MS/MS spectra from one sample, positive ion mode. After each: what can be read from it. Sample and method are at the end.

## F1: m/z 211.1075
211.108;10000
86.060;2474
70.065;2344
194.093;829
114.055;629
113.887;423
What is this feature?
C10H15N2O3+; most likely C10H14N2O3 as [M+H]+. No structure assigned. Likely class: Carboxylic acids and derivatives. Elutes at 11.3 min.
Structure candidates for C10H14N2O3 [M+H]+, most likely first: Cyclic-Pro-hyp, O=C1C2CC(O)CN2C(=O)C2CCCN12: 48%; 3-methyl-1-(6-oxopiperidin-3-yl)pyrrolidine-2,5-dione, CC1CC(=O)N(C2CCC(=O)NC2)C1=O: 3%; other: 49%
Peak formulas, by exact mass: m/z 211.108 precursor; m/z 114.055 C5H8NO2+ (loss of C5H7NO); m/z 86.060 C4H8NO+; m/z 70.065 C4H8N+

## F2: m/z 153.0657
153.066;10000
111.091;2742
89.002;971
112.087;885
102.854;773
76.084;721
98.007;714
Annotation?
Tentative composition C7H9N2O2+. Elutes at 11.4 min.

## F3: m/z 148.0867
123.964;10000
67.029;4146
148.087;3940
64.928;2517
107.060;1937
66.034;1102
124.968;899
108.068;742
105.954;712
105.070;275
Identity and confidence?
Tentative composition C8H10N3+. Some main peaks are unassigned, so the spectrum may be mixed. Elutes at 11.4 min.

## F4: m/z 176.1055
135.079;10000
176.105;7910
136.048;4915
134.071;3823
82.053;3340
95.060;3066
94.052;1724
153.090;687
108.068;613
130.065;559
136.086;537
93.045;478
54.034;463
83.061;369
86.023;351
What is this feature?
By mass alone: 134.071 C7H8N3+, 130.065 C9H8N+. No confident formula. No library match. Elutes at 11.5 min.

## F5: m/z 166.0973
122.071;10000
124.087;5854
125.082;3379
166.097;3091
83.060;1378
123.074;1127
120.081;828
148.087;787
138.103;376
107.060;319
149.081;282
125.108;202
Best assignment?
C8H12N3O+; most likely C8H11N3O as [M+H]+. No structure assigned. Elutes at 11.6 min.
Structure candidates for C8H11N3O [M+H]+, most likely first: N-[(2-methylpyrimidin-4-yl)methyl]acetamide, CC(=O)NCc1ccnc(C)n1: 5%; CC(=O)Cc1cnc(C)nc1N (in silico): 5%; Cc1ncc(CCC=O)c(N)n1 (in silico): 3%; other: 87%
Peak formulas, by exact mass: m/z 166.097 precursor; m/z 148.087 C8H10N3+ (loss of H2O); m/z 124.087 C6H10N3+ (loss of C2H2O); m/z 122.071 C6H8N3+ (loss of C2H4O); m/z 83.060 C4H7N2+ (loss of C4H5NO)

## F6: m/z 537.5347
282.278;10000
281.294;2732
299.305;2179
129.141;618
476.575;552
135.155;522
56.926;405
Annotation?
[M+H]+ of C34H68N2O2; probably N-[2-(hexadecanoylamino)ethyl]hexadecanamide, CCCCCCCCCCCCCCCC(=O)NCCNC(=O)CCCCCCCCCCCCCCC or a near isomer. Likely class: Fatty Acyls. Elutes at 11.6 min.
Structure candidates for C34H68N2O2 [M+H]+, most likely first: N-[2-(hexadecanoylamino)ethyl]hexadecanamide, CCCCCCCCCCCCCCCC(=O)NCCNC(=O)CCCCCCCCCCCCCCC: 72%; 2-hexyl-N-[2-(2-hexyldecanoylamino)ethyl]decanamide, CCCCCCCCC(CCCCCC)C(=O)NCCNC(=O)C(CCCCCC)CCCCCCCC: 4%; other: 24%
Peak formulas, by exact mass: m/z 299.305 C18H39N2O+; m/z 282.278 C18H36NO+; m/z 281.294 C18H37N2+

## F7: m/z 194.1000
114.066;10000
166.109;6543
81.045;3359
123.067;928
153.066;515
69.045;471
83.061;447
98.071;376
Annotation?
By mass alone: 114.066 C4H8N3O+, 81.045 C4H5N2+. No confident formula. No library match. Elutes at 11.6 min.

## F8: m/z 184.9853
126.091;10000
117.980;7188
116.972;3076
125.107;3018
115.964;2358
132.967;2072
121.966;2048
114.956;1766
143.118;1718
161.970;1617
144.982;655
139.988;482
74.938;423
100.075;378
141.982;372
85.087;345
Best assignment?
Reads as inorganic or metal-containing ion. Elutes at 11.7 min.

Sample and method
Organism: Homo sapiens
Instrument: Q Exactive
Preparation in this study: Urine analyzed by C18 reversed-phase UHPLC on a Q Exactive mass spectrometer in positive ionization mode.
Method: C18 RP-UHPLC positive mode, Q Exactive
Clinical group: type 1 diabetes
Material: urine
Dataset: SEED Grants - - Urine
Keywords: GNPS, Urine, SEED Grants, Metabolomics
Accession: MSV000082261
